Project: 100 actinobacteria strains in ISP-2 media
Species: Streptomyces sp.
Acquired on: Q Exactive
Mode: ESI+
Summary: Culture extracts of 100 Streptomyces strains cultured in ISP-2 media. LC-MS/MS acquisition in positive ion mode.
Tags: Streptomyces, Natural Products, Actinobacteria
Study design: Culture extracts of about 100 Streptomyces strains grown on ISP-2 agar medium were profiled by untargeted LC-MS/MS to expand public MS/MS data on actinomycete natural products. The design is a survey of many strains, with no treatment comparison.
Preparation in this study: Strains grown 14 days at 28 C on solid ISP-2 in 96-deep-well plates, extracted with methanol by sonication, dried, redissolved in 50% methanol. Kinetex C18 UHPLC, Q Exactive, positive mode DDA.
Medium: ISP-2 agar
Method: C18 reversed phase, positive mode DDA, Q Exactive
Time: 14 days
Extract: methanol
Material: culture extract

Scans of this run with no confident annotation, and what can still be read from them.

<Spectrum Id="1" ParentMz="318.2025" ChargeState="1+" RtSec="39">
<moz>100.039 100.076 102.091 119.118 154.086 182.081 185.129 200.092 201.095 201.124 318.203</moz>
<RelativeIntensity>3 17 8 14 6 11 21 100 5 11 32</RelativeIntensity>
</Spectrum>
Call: Assigned ions: 200.092 C9H14NO4+, 185.129 C9H17N2O2+, 100.076 C5H10NO+. Likely formula C14H27N3O5 ([M+H]+, ion C14H28N3O5+).
Candidates for C14H27N3O5 [M+H]+, with the chance of each: NCCCCCN(O)C(=O)CCC(=O)NCCCCC(=O)O (in silico), p=13%; CC(C)C(NC(=O)CCC(=O)N(O)CCCCCN)C(=O)O (in silico), p=3%; something else, p=84%

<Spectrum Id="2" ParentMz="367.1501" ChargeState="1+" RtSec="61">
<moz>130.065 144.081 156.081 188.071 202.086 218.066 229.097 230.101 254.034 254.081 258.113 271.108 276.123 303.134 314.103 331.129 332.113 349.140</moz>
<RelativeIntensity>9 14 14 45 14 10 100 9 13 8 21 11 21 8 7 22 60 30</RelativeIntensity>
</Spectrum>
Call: Neutral losses: H2O to 349.140, H2O + NH3 to 332.113, 2 H2O to 331.129. Assigned ions: 349.140 C17H21N2O6+, 332.113 C17H18NO6+, 331.129 C17H19N2O5+, 258.113 C15H16NO3+, 229.097 C13H13N2O2+, 188.071 C11H10NO2+. [M+H]+ of C17H22N2O7; probably 1-beta-D-Glucopyranosyl-L-tryptophan, NC(Cc1cn(C2OC(CO)C(O)C(O)C2O)c2ccccc12)C(=O)O or a near isomer.
Candidates for C17H22N2O7 [M+H]+, with the chance of each: Tryptophan 2-C-mannoside, NC(Cc1c(C2OC(CO)C(O)C(O)C2O)[nH]c2ccccc12)C(=O)O, p=30%; 1-beta-D-Glucopyranosyl-L-tryptophan, NC(Cc1cn(C2OC(CO)C(O)C(O)C2O)c2ccccc12)C(=O)O, p=22%; O=C(O)C1Cc2c([nH]c3ccccc23)C(C(O)C(O)C(O)C(O)CO)N1, p=3%; something else, p=45%

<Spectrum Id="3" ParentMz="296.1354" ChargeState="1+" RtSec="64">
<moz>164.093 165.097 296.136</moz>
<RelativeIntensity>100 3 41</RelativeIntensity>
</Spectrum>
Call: Neutral losses: C5H8O4 to 164.093. [M+H]+ of C12H17N5O4; a weak lead is n6-ethyladenosine, CCNc1ncnc2c1ncn2C1OC(CO)C(O)C1O or something close to it.
Candidates for C12H17N5O4 [M+H]+, with the chance of each: N6,N6-Dimethyladenosine, CN(C)c1ncnc2c1ncn2C1OC(CO)C(O)C1O, p=30%; n6-ethyladenosine, CCNc1ncnc2c1ncn2C1OC(CO)C(O)C1O, p=3%; something else, p=67%

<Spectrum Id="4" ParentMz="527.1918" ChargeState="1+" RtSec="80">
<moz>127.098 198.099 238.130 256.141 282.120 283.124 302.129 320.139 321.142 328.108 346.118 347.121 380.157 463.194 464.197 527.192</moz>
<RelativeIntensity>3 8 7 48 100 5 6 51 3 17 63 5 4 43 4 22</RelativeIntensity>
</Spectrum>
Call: No formula scored well. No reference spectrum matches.

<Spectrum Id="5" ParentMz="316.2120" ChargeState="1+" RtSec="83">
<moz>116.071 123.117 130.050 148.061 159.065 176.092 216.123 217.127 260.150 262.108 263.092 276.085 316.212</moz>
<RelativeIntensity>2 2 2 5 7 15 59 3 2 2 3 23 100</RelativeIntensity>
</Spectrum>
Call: Fragments: 216.123 C10H18NO4+, 176.092 C7H14NO4+, 159.065 C7H11O4+, 148.061 C5H10NO4+. Likely formula C16H29NO5 ([M+H]+, ion C16H30NO5+).
Candidates for C16H29NO5 [M+H]+, with the chance of each: COC(=O)CCC(=O)OCCN1C(C)(C)CC(O)CC1(C)C, p=19%; C=C(CC(=O)OC)OOCCN1C(C)(C)CC(O)CC1(C)C, p=15%; something else, p=66%

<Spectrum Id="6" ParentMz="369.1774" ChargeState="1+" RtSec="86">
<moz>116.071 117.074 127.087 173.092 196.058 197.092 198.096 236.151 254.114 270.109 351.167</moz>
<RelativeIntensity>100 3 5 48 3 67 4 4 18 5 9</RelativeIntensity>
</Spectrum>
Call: Assigned ions: 197.092 C9H13N2O3+, 116.071 C5H10NO2+. Best ion formula, uncertain: C16H25N4O6+.

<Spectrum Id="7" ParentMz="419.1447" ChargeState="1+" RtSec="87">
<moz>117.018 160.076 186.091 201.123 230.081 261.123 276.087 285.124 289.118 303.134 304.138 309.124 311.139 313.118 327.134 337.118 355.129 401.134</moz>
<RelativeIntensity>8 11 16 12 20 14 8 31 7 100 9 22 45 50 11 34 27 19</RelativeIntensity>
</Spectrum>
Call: Neutral losses: H2O to 401.134, CH2O2 + H2O to 355.129. Peaks explained: 313.118 C17H17N2O4+, 311.139 C18H19N2O3+, 303.134 C16H19N2O4+. Likely formula C20H22N2O8 ([M+H]+, ion C20H23N2O8+).

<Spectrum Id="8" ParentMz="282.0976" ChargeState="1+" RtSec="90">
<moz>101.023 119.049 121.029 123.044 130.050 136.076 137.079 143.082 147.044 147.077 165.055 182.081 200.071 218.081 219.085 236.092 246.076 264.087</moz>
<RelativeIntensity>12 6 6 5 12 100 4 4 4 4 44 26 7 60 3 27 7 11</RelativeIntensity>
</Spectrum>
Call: Neutral losses: H2O to 264.087, CH2O2 to 236.092, CH2O2 + H2O to 218.081. Fragments: 236.092 C12H14NO4+, 218.081 C12H12NO3+, 182.081 C9H12NO3+, 165.055 C9H9O3+, 136.076 C8H10NO+, 101.023 C4H5O3+. Likely O=C(O)CCC(=O)NC(Cc1ccc(O)cc1)C(=O)O (C13H15NO6, [M+H]+).
Candidates for C13H15NO6 [M+H]+, with the chance of each: O=C(O)CCC(=O)NC(Cc1ccc(O)cc1)C(=O)O, p=74%; something else, p=26%

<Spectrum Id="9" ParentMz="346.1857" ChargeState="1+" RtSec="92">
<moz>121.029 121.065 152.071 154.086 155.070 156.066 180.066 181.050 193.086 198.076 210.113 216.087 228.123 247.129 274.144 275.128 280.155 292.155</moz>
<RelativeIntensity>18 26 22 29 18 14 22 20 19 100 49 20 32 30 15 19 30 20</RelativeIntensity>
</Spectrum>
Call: Neutral losses: 3 H2O to 292.155. Assigned ions: 280.155 C15H22NO4+, 228.123 C11H18NO4+, 210.113 C11H16NO3+, 198.076 C9H12NO4+. Likely formula C16H27NO7 ([M+H]+, ion C16H28NO7+).

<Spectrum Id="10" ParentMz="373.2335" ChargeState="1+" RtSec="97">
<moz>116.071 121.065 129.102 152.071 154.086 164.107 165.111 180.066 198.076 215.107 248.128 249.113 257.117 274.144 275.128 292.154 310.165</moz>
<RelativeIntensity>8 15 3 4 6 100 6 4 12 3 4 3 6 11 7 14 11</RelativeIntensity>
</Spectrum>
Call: By mass alone: 164.107 C10H14NO+, 154.086 C8H12NO2+, 116.071 C5H10NO2+. Tentative formulas, best first: C18H33N2O6+ 0.27. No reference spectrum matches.

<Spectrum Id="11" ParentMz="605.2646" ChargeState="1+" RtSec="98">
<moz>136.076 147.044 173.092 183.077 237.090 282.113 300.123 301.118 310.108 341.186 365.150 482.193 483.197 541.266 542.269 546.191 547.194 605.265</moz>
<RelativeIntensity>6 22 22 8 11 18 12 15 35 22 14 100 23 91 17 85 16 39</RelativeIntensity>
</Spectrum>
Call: Neutral losses: C3H9N to 546.191. By mass alone: 173.092 C7H13N2O3+. No formula scored well. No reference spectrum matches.

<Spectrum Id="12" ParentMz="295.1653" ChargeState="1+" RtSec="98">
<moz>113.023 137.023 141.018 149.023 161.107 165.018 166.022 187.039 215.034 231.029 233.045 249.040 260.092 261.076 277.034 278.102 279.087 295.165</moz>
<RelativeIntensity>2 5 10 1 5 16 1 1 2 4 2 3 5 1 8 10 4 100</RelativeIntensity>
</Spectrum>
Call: Composition C15H23N2O4+; not identified further. This scan alone may not settle the call.

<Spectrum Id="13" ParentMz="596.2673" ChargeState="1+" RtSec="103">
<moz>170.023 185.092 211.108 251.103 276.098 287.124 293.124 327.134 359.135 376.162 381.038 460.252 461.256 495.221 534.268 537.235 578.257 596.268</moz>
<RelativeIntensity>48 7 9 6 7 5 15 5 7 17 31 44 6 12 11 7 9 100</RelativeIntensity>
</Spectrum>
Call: Neutral losses: H2O to 578.257. No formula scored well. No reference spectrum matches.

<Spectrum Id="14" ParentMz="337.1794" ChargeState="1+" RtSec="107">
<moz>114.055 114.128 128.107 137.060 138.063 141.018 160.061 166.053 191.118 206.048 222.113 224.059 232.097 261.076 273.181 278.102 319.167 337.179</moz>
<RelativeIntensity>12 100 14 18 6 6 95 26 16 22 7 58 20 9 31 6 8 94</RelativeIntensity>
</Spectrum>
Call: Tentative formulas, best first: C14H29N2O5S+ 0.85. Top candidate: [M+H]+ of C14H28N2O5S. Assuming C14H29N2O5S+: peaks explained: 224.059 C7H14NO5S+, 160.061 C6H10NO4+, 114.128 C7H16N+. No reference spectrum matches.

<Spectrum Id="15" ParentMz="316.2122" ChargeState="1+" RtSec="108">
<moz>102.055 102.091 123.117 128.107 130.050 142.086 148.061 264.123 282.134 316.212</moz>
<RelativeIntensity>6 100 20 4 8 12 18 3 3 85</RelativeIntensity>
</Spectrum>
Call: Fragment formulas: 123.117 C9H15+, 102.091 C5H12NO+. Best ion formula, uncertain: C16H30NO5+.
Candidates for C16H29NO5 [M+H]+, with the chance of each: CC1(C)CC(OC(=O)CCCC(=O)O)CC(C)(C)N1CCO (in silico), p=12%; something else, p=88%

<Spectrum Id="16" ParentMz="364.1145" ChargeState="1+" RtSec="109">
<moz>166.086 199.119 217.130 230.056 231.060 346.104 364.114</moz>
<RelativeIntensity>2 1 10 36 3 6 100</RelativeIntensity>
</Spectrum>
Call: Neutral losses: H2O to 346.104. Peaks explained: 346.104 C16H16N3O6+, 230.056 C11H8N3O3+. Likely 7,8-Didemethyl-8-hydroxy-5-deazariboflavin, O=c1nc2n(CC(O)C(O)C(O)CO)c3cc(O)ccc3cc-2c(=O)[nH]1 (C16H17N3O7, [M+H]+).
Candidates for C16H17N3O7 [M+H]+, with the chance of each: 7,8-Didemethyl-8-hydroxy-5-deazariboflavin, O=c1nc2n(CC(O)C(O)C(O)CO)c3cc(O)ccc3cc-2c(=O)[nH]1, p=78%; something else, p=22%

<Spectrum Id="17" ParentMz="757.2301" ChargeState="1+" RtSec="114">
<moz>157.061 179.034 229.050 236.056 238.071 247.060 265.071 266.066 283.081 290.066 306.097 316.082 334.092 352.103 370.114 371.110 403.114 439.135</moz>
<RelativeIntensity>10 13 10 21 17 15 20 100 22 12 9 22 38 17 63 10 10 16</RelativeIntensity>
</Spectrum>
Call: By mass alone: 157.061 C6H9N2O3+. Tentative formulas, best first: C32H41N2O19+ 0.23. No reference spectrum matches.

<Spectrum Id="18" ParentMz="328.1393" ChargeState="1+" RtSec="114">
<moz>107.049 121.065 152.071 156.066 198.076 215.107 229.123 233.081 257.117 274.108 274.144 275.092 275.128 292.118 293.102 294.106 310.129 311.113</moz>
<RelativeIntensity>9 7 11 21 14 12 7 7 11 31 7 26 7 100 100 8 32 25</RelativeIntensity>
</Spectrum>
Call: Neutral losses: H2O to 310.129, H2O + NH3 to 293.102, 2 H2O to 292.118, 3 H2O to 274.108. Main product ions: 310.129 C15H20NO6+, 293.102 C15H17O6+, 292.118 C15H18NO5+. Likely formula C15H21NO7 ([M+H]+, ion C15H22NO7+).

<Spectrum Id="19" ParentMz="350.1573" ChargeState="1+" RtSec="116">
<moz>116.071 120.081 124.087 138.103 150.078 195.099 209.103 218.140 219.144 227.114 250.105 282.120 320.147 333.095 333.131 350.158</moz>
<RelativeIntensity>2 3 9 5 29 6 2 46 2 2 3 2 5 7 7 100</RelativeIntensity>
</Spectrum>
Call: Neutral losses: NH3 to 333.131, CH2O to 320.147. Best ion formula, uncertain: C16H25NNaO6+. This ion alone may not settle the call.

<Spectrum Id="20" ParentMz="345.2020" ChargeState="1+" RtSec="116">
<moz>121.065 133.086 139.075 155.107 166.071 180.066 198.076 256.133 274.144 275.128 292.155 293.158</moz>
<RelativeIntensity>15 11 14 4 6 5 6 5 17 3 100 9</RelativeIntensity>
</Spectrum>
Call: Fragments: 292.155 C16H22NO4+, 274.144 C16H20NO3+, 139.075 C8H11O2+, 121.065 C8H9O+. Best ion formula, uncertain: C16H29N2O6+.

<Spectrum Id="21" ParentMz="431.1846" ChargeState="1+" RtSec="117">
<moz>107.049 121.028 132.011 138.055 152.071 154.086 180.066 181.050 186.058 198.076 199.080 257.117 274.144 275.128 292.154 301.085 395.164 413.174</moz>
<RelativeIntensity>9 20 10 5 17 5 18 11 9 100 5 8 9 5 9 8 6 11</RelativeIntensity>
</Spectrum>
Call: Reads as calcium adduct ion (CaC18H34N3O4Cl+).

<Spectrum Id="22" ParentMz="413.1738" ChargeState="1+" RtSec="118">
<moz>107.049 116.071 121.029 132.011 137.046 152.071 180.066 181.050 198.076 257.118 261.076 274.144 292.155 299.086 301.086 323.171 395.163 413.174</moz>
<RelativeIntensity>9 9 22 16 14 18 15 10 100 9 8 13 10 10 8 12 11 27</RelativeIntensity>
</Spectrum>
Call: Neutral losses: H2O to 395.163. Main product ions: 274.144 C16H20NO3+, 198.076 C9H12NO4+, 180.066 C9H10NO3+, 152.071 C8H10NO2+, 132.011 C4H6NO2S+, 121.029 C7H5O2+. Best ion formula, uncertain: C19H29N2O6S+.

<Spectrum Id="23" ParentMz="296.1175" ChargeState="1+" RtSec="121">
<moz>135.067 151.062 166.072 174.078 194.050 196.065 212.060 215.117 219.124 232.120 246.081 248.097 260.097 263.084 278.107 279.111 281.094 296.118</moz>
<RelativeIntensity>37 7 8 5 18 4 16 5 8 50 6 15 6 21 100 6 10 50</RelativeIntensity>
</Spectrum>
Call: Neutral losses: H2O to 278.107. Peaks explained: 278.107 C12H16N5OS+, 232.120 C11H14N5O+, 135.067 C6H7N4+. Likely formula C12H17N5O2S ([M+H]+, ion C12H18N5O2S+).

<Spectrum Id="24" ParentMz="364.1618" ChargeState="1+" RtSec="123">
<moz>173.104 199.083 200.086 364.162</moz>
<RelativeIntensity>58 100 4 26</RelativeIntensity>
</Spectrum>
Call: Assigned ions: 199.083 C7H11N4O3+, 173.104 C6H13N4O2+. Likely formula C16H21N5O5 ([M+H]+, ion C16H22N5O5+). Likely class: Carboxylic acids and derivatives.

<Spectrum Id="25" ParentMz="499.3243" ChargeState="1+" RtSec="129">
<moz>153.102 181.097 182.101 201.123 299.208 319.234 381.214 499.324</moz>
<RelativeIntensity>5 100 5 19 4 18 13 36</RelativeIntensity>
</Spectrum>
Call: Fragments: 381.214 C18H29N4O5+, 319.234 C14H31N4O4+, 201.123 C9H17N2O3+, 181.097 C9H13N2O2+. Likely formula C23H42N6O6 ([M+H]+, ion C23H43N6O6+).
